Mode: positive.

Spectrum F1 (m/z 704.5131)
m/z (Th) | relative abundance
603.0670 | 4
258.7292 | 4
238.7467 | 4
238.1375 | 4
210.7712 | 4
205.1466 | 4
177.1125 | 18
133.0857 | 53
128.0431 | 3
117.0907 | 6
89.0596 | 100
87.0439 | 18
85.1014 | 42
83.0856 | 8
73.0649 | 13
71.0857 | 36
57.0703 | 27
[M+NH4]+ of C34H70O13; a weak lead is CCCCCCCCCCOCCOCCOCCOCCOCCOCCOCCOCCOCCOCCOCCOCCO or something close to it. Likely class: Organooxygen compounds. Confidence 0.57. Observed at 5.9 min.
Chance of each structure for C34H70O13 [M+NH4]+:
0.57 CCCCCCCCCCOCCOCCOCCOCCOCCOCCOCCOCCOCCOCCOCCOCCO
0.43 none of these
Peak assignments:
177.1125 C8H17O4+
133.0857 C6H13O3+
117.0907 C6H13O2+
89.0596 C4H9O2+
87.0439 C4H7O2+
85.1014 C6H13+
83.0856 C6H11+
73.0649 C4H9O+
71.0857 C5H11+
57.0703 C4H9+

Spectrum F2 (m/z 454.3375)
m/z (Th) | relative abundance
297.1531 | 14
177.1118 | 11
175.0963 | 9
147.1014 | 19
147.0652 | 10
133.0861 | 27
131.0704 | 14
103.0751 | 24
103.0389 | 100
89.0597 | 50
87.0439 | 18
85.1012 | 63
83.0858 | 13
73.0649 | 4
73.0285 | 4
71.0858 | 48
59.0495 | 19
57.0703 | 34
[M+NH4]+ of C22H44O8; a weak lead is CCCCCCCCCCOCCOCCOCCOCCOCCOCC(=O)O or something close to it. Confidence 0.55. Observed at 5.9 min.
Chance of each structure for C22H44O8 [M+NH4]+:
0.55 CCCCCCCCCCOCCOCCOCCOCCOCCOCC(=O)O
0.45 none of these
Peak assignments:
297.1531 C12H25O8+
177.1118 C8H17O4+
175.0963 C8H15O4+
147.1014 C7H15O3+
147.0652 C6H11O4+
133.0861 C6H13O3+
131.0704 C6H11O3+
103.0751 C5H11O2+
103.0389 C4H7O3+
89.0597 C4H9O2+
87.0439 C4H7O2+
85.1012 C6H13+
83.0858 C6H11+
71.0858 C5H11+
59.0495 C3H7O+
57.0703 C4H9+

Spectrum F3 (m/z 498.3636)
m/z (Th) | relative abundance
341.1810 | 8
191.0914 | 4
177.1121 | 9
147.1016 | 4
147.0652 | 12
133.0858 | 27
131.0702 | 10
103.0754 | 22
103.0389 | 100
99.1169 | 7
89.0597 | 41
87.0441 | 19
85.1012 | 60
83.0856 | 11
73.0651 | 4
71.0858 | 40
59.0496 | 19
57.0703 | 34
Likely CCCCCCCCCCOCCOCCOCCOCCOCCOCCOCC(=O)O or a close isomer (C24H48O9, [M+NH4]+). Confidence 0.70. Observed at 6.0 min.
Chance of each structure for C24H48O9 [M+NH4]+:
0.70 CCCCCCCCCCOCCOCCOCCOCCOCCOCCOCC(=O)O
0.30 none of these
Peak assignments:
341.1810 C14H29O9+
191.0914 C8H15O5+
177.1121 C8H17O4+
147.0652 C6H11O4+
133.0858 C6H13O3+
131.0702 C6H11O3+
103.0754 C5H11O2+
103.0389 C4H7O3+
99.1169 C7H15+
89.0597 C4H9O2+
87.0441 C4H7O2+
85.1012 C6H13+
83.0856 C6H11+
73.0651 C4H9O+
71.0858 C5H11+
59.0496 C3H7O+
57.0703 C4H9+

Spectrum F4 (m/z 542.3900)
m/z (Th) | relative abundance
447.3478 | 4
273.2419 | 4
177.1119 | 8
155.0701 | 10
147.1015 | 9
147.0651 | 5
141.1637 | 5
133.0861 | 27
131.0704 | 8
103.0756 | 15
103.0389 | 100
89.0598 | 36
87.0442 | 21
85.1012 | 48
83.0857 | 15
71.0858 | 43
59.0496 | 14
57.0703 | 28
[M+NH4]+ of C26H52O10; a weak lead is CCCCCCCCCCOCCOCCOCCOCCOCCOCCOCCOCC(=O)O or something close to it. Confidence 0.67. Observed at 6.0 min.
Chance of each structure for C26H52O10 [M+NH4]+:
0.67 CCCCCCCCCCOCCOCCOCCOCCOCCOCCOCCOCC(=O)O
0.33 none of these
Peak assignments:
177.1119 C8H17O4+
155.0701 C8H11O3+
147.1015 C7H15O3+
147.0651 C6H11O4+
141.1637 C10H21+
133.0861 C6H13O3+
131.0704 C6H11O3+
103.0756 C5H11O2+
103.0389 C4H7O3+
89.0598 C4H9O2+
87.0442 C4H7O2+
85.1012 C6H13+
83.0857 C6H11+
71.0858 C5H11+
59.0496 C3H7O+
57.0703 C4H9+

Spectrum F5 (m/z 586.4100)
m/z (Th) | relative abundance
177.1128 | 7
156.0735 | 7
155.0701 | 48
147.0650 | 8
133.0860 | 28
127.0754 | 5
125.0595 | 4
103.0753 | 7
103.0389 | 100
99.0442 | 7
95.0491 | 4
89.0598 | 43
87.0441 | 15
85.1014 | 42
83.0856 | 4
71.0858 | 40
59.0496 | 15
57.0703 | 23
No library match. No confident formula. Small ions: 155.0701 C8H11O3+, 133.0860 C6H13O3+, 127.0754 C7H11O2+, 103.0753 C5H11O2+, 103.0389 C4H7O3+, 99.0442 C5H7O2+, 89.0598 C4H9O2+, 87.0441 C4H7O2+, 85.1014 C6H13+, 71.0858 C5H11+, 59.0496 C3H7O+, 57.0703 C4H9+. Often a marker: 133.0860 (polyethylene glycol unit), 89.0598 (polyethylene glycol unit); isomers are possible. Observed at 6.0 min.

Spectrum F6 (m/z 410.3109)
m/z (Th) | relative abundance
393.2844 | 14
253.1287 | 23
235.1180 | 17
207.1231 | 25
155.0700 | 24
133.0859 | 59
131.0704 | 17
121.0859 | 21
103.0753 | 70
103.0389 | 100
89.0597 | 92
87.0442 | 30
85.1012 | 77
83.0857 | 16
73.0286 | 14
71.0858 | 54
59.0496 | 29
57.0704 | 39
[M+NH4]+ of C20H40O7; a weak lead is 2-[2-[2-[2-(2-decoxyethoxy)ethoxy]ethoxy]ethoxy]acetic acid, CCCCCCCCCCOCCOCCOCCOCCOCC(=O)O or something close to it. Confidence 0.57. Observed at 6.0 min.
Chance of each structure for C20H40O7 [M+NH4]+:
0.57 2-[2-[2-[2-(2-decoxyethoxy)ethoxy]ethoxy]ethoxy]acetic acid, CCCCCCCCCCOCCOCCOCCOCCOCC(=O)O
0.43 none of these
Peak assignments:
393.2844 C20H41O7+
253.1287 C10H21O7+
207.1231 C9H19O5+
155.0700 C8H11O3+
133.0859 C6H13O3+
131.0704 C6H11O3+
121.0859 C5H13O3+
103.0753 C5H11O2+
103.0389 C4H7O3+
89.0597 C4H9O2+
87.0442 C4H7O2+
85.1012 C6H13+
83.0857 C6H11+
73.0286 C3H5O2+
71.0858 C5H11+
59.0496 C3H7O+
57.0704 C4H9+

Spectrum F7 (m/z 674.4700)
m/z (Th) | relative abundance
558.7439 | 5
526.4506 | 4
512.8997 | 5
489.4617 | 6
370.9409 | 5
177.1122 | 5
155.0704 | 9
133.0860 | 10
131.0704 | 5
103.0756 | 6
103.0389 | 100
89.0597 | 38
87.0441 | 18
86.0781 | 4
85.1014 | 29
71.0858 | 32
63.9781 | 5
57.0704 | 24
[M+NH4]+ of C32H64O13; a weak lead is CCCCCCCCCCOCCOCCOCCOCCOCCOCCOCCOCCOCCOCCOCC(=O)O or something close to it. Confidence 0.62. Observed at 6.0 min.
Chance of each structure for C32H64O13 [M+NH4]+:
0.62 CCCCCCCCCCOCCOCCOCCOCCOCCOCCOCCOCCOCCOCCOCC(=O)O
0.38 none of these
Peak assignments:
177.1122 C8H17O4+
155.0704 C8H11O3+
133.0860 C6H13O3+
131.0704 C6H11O3+
103.0756 C5H11O2+
103.0389 C4H7O3+
89.0597 C4H9O2+
87.0441 C4H7O2+
85.1014 C6H13+
71.0858 C5H11+
57.0704 C4H9+

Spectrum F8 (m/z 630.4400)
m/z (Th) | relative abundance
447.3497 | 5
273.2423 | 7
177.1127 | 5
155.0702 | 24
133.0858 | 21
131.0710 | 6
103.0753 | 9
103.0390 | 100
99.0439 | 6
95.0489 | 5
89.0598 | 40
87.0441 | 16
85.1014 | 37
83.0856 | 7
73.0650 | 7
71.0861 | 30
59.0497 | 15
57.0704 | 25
[M+NH4]+ of C30H60O12; a weak lead is CCCCCCCCCCOCCOCCOCCOCCOCCOCCOCCOCCOCCOCC(=O)O or something close to it. Confidence 0.67. Observed at 6.0 min.
Chance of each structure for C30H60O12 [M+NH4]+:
0.67 CCCCCCCCCCOCCOCCOCCOCCOCCOCCOCCOCCOCCOCC(=O)O
0.33 none of these
Peak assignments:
273.2423 C16H33O3+
177.1127 C8H17O4+
155.0702 C8H11O3+
133.0858 C6H13O3+
131.0710 C6H11O3+
103.0753 C5H11O2+
103.0390 C4H7O3+
99.0439 C5H7O2+
95.0489 C6H7O+
89.0598 C4H9O2+
87.0441 C4H7O2+
85.1014 C6H13+
83.0856 C6H11+
73.0650 C4H9O+
71.0861 C5H11+
59.0497 C3H7O+
57.0704 C4H9+

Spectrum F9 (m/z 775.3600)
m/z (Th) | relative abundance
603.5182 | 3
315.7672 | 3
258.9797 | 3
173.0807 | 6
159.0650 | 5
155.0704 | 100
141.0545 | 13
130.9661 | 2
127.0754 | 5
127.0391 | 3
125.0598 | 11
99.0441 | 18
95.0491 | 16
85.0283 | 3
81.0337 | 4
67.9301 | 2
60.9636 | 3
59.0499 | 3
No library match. No confident formula. Small ions: 155.0704 C8H11O3+, 141.0545 C7H9O3+, 127.0754 C7H11O2+, 125.0598 C7H9O2+, 99.0441 C5H7O2+, 95.0491 C6H7O+. Observed at 6.0 min.

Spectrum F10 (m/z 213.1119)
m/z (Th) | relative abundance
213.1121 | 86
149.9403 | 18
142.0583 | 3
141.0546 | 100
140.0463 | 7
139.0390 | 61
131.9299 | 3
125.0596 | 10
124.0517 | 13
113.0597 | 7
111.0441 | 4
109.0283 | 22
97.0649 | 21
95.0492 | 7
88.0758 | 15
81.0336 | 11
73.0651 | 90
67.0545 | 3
Ion C11H17O4+, likely [M+H]+ of C11H16O4; structure open. Confidence 0.85. Observed at 6.0 min.
Peak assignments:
213.1121 C11H17O4+ precursor
141.0546 C7H9O3+
139.0390 C7H7O3+
125.0596 C7H9O2+
124.0517 C7H8O2+•
113.0597 C6H9O2+
109.0283 C6H5O2+
97.0649 C6H9O+
95.0492 C6H7O+
81.0336 C5H5O+
73.0651 C4H9O+

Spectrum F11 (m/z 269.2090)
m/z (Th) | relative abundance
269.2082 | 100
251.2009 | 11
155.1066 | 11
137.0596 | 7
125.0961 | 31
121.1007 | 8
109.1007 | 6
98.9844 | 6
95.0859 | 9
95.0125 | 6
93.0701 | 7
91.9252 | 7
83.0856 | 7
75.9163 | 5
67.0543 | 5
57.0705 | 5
Ion C14H30NaO3+, likely [M+Na]+ of C14H30O3; structure open. Another ion of the same compound would help confirm this. Confidence 0.72. Observed at 6.1 min.
Peak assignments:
269.2082 C14H30NaO3+ precursor
125.0961 C8H13O+
121.1007 C9H13+
109.1007 C8H13+
95.0859 C7H11+
93.0701 C7H9+
83.0856 C6H11+
67.0543 C5H7+
57.0705 C4H9+

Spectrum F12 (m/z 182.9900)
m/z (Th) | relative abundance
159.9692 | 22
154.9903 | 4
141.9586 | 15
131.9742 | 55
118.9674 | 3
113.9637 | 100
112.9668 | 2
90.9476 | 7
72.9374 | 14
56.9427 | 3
Reads as inorganic or metal-containing ion. Confidence 0.80. Observed at 6.1 min.

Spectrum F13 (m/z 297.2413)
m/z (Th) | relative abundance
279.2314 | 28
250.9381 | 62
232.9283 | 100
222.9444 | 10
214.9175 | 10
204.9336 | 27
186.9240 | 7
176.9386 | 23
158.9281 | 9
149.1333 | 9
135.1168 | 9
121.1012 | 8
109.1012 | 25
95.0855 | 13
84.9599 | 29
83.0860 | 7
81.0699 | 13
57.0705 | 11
Reads as inorganic or metal-containing ion. Confidence 0.80. Observed at 6.1 min.

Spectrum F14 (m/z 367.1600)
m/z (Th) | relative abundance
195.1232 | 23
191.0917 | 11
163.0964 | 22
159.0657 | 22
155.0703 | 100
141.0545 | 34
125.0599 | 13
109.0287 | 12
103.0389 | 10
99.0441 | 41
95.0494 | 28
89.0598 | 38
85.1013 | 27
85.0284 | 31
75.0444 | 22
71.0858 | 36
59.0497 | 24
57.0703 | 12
Ion formula probably C15H27O10+. Confidence 0.56. Observed at 6.1 min.
Peak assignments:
195.1232 C8H19O5+
191.0917 C8H15O5+
163.0964 C7H15O4+
159.0657 C7H11O4+
155.0703 C8H11O3+
141.0545 C7H9O3+
125.0599 C7H9O2+
109.0287 C6H5O2+
103.0389 C4H7O3+
99.0441 C5H7O2+
95.0494 C6H7O+
89.0598 C4H9O2+
85.1013 C6H13+
85.0284 C4H5O2+
75.0444 C3H7O2+
71.0858 C5H11+
59.0497 C3H7O+
57.0703 C4H9+

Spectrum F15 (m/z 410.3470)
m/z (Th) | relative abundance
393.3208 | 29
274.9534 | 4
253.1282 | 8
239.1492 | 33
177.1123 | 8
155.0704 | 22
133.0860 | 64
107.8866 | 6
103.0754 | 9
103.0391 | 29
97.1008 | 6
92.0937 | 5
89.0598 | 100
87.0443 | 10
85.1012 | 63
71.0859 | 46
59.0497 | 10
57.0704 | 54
[M+NH4]+ of C21H44O6; a weak lead is 2-[2-[2-[2-(2-undecoxyethoxy)ethoxy]ethoxy]ethoxy]ethanol, CCCCCCCCCCCOCCOCCOCCOCCOCCO or something close to it. Likely class: Organooxygen compounds. Confidence 0.56. Observed at 6.2 min.
Chance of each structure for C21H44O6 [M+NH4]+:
0.56 2-[2-[2-[2-(2-undecoxyethoxy)ethoxy]ethoxy]ethoxy]ethanol, CCCCCCCCCCCOCCOCCOCCOCCOCCO
0.06 CC(C)CCCCCCCCOCCOCCOCCOCCOCCO
0.05 CCCCCCCC(C)CCOCCOCCOCCOCCOCCO
0.05 CCC(C)CCCCCCCOCCOCCOCCOCCOCCO
0.28 none of these
Peak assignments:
393.3208 C21H45O6+
239.1492 C10H23O6+
155.0704 C8H11O3+
103.0754 C5H11O2+
103.0391 C4H7O3+
97.1008 C7H13+
87.0443 C4H7O2+
85.1012 C6H13+
71.0859 C5H11+
59.0497 C3H7O+
57.0704 C4H9+

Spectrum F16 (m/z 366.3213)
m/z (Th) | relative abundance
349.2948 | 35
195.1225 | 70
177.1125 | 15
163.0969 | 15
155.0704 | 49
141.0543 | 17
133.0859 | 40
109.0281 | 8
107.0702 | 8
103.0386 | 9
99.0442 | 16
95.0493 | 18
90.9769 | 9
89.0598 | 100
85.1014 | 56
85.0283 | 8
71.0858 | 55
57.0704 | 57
[M+NH4]+ of C19H40O5; a weak lead is 2-[2-[2-(2-undecoxyethoxy)ethoxy]ethoxy]ethanol, CCCCCCCCCCCOCCOCCOCCOCCO or something close to it. Confidence 0.51. Observed at 6.2 min.
Chance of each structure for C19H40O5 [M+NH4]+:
0.27 2-[2-[2-(2-undecoxyethoxy)ethoxy]ethoxy]ethanol, CCCCCCCCCCCOCCOCCOCCOCCO
0.06 2-[2-[2-[2-(3-methyldecoxy)ethoxy]ethoxy]ethoxy]ethanol, CCCCCCCC(C)CCOCCOCCOCCOCCO
0.05 2-[2-[2-[2-(8-methyldecoxy)ethoxy]ethoxy]ethoxy]ethanol, CCC(C)CCCCCCCOCCOCCOCCOCCO
0.62 none of these
Peak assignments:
349.2948 C19H41O5+
195.1225 C8H19O5+
163.0969 C7H15O4+
107.0702 C4H11O3+
103.0386 C4H7O3+
99.0442 C5H7O2+
95.0493 C6H7O+
85.1014 C6H13+
85.0283 C4H5O2+
71.0858 C5H11+
57.0704 C4H9+

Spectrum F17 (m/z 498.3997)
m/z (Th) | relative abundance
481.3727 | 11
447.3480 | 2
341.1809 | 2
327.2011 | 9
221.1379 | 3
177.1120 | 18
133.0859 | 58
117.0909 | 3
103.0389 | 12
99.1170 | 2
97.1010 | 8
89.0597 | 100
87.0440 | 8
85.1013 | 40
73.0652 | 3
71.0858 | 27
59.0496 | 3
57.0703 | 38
[M+NH4]+ of C25H52O8; a weak lead is CCCCCCCCCCCOCCOCCOCCOCCOCCOCCOCCO or something close to it. Confidence 0.69. Observed at 6.2 min.
Chance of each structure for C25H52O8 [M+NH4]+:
0.69 CCCCCCCCCCCOCCOCCOCCOCCOCCOCCOCCO
0.31 none of these
Peak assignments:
481.3727 C25H53O8+
327.2011 C14H31O8+
177.1120 C8H17O4+
133.0859 C6H13O3+
103.0389 C4H7O3+
97.1010 C7H13+
89.0597 C4H9O2+
87.0440 C4H7O2+
85.1013 C6H13+
71.0858 C5H11+
57.0703 C4H9+

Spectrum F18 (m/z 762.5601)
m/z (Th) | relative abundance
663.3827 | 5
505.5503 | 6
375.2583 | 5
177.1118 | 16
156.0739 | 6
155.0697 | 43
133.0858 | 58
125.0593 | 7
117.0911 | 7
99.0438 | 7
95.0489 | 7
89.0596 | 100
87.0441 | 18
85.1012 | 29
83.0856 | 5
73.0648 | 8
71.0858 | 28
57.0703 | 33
Ion C37H80NO14+, likely [M+NH4]+ of C37H76O14; structure open. Confidence 0.84. Observed at 6.2 min.
Chance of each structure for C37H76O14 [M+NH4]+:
0.48 CCCCCCCCCCCOCCOCCOCCOCCOCCOCCOCCOCCOCCOCCOCCOCCOCCO
0.52 none of these
Peak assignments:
177.1118 C8H17O4+
155.0697 C8H11O3+
133.0858 C6H13O3+
125.0593 C7H9O2+
117.0911 C6H13O2+
99.0438 C5H7O2+
95.0489 C6H7O+
89.0596 C4H9O2+
87.0441 C4H7O2+
85.1012 C6H13+
83.0856 C6H11+
73.0648 C4H9O+
71.0858 C5H11+
57.0703 C4H9+

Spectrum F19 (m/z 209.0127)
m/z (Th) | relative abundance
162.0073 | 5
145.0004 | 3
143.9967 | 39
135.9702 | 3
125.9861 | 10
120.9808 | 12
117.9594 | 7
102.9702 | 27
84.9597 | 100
Reads as inorganic or metal-containing ion. Confidence 0.80. Observed at 6.2 min.

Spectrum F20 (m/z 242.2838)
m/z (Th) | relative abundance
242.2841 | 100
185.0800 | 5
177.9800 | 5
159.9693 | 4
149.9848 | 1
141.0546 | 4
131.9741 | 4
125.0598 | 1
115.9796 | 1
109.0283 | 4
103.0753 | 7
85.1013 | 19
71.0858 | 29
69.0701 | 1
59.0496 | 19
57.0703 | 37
The ion is C16H36N+. This scan alone may not settle the call. Confidence 0.96. Observed at 6.2 min.
Peak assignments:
242.2841 C16H36N+ precursor
85.1013 C6H13+
71.0858 C5H11+
57.0703 C4H9+

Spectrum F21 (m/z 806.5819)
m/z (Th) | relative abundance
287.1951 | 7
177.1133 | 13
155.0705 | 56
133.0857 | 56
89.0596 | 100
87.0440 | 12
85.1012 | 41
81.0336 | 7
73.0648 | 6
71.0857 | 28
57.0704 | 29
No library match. No confident formula. Small ions: 155.0705 C8H11O3+, 89.0596 C4H9O2+, 87.0440 C4H7O2+, 85.1012 C6H13+, 81.0336 C5H5O+, 73.0648 C4H9O+, 71.0857 C5H11+, 57.0704 C4H9+. Often a marker: 89.0596 (polyethylene glycol unit); isomers are possible. Observed at 6.2 min.

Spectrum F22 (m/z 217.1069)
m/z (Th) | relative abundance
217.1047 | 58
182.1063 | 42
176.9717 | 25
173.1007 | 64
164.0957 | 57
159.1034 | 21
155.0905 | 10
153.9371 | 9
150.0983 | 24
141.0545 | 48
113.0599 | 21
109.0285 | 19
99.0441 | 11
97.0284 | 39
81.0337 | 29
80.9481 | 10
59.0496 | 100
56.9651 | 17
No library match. No confident formula. Small ions: 141.0545 C7H9O3+, 113.0599 C6H9O2+, 99.0441 C5H7O2+, 97.0284 C5H5O2+, 81.0337 C5H5O+, 59.0496 C3H7O+. Observed at 6.3 min.

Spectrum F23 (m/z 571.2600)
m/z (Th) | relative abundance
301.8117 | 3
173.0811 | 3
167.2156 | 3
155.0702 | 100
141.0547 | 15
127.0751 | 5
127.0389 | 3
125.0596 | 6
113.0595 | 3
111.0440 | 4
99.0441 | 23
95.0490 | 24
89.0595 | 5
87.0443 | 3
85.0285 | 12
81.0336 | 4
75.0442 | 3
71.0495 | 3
Ion formula probably C24H43O15+. Confidence 0.82. Observed at 6.3 min.
Peak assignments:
155.0702 C8H11O3+
141.0547 C7H9O3+
127.0751 C7H11O2+
125.0596 C7H9O2+
99.0441 C5H7O2+
95.0490 C6H7O+
89.0595 C4H9O2+
85.0285 C4H5O2+

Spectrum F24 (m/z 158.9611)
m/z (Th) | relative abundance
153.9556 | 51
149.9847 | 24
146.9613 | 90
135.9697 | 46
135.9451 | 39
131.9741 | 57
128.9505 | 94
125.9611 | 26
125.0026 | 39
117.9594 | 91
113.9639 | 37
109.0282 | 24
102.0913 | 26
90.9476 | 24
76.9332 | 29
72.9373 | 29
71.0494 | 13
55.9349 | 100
Reads as inorganic or metal-containing ion. Confidence 0.80. Observed at 6.3 min.

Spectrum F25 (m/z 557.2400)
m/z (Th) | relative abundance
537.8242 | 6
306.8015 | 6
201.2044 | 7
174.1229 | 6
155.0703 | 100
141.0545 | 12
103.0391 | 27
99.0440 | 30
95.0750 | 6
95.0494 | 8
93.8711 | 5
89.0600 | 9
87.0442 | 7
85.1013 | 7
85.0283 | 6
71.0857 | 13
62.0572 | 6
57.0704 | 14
Ion C23H41O15+, likely [M+H]+ of C23H40O15; structure open. Confidence 0.71. Observed at 6.3 min.
Peak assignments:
155.0703 C8H11O3+
141.0545 C7H9O3+
103.0391 C4H7O3+
99.0440 C5H7O2+
95.0494 C6H7O+
89.0600 C4H9O2+
87.0442 C4H7O2+
85.1013 C6H13+
85.0283 C4H5O2+
71.0857 C5H11+
57.0704 C4H9+

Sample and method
Species: Homo sapiens
Mass spectrometer: Q Exactive
Preparation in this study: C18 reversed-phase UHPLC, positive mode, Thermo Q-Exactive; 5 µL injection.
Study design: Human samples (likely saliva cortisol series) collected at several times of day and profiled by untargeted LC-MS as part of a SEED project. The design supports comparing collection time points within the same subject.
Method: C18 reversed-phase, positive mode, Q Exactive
Time: 12:00
Data set: SEED - - part 1 Jan 2018
Accession: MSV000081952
